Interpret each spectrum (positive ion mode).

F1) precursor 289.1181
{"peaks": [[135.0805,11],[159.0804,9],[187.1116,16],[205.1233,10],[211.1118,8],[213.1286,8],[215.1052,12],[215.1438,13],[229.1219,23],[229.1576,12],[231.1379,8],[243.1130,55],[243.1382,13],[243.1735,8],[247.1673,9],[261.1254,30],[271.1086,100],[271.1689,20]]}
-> Losses from the precursor: H2O to 271.1086, CH2O2 to 243.1130. Small ions: 135.0805 C9H11O+. Formula: undetermined. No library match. Eluted at 724 s.

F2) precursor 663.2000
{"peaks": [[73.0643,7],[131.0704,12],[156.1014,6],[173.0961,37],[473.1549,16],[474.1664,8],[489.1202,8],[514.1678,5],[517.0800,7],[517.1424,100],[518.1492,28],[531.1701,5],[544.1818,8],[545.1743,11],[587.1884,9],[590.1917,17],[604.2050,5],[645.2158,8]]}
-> Losses from the precursor: C6H10O4 to 517.1424. Small ions: 156.1014 C8H14NO2+, 131.0704 C6H11O3+, 73.0643 C4H9O+. Formula: undetermined. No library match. Eluted at 731 s.

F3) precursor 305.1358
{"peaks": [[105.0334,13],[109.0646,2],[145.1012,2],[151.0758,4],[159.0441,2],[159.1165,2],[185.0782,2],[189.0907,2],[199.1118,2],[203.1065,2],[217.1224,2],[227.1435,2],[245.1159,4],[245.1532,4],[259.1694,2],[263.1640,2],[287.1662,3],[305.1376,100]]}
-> Losses from the precursor: C2H4O2 to 245.1159. Small ions: 159.1165 C12H15+, 151.0758 C9H11O2+, 145.1012 C11H13+, 109.0646 C7H9O+. Formula: undetermined. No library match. Eluted at 740 s.

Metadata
Source given for the study: environmental samples
MS platform: Q Exactive
Preparation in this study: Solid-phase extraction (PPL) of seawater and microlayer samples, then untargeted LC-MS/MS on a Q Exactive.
Run details: extract: solid-phase extraction (PPL); material: total organic matter; setting: seaspray mesocosm
Project: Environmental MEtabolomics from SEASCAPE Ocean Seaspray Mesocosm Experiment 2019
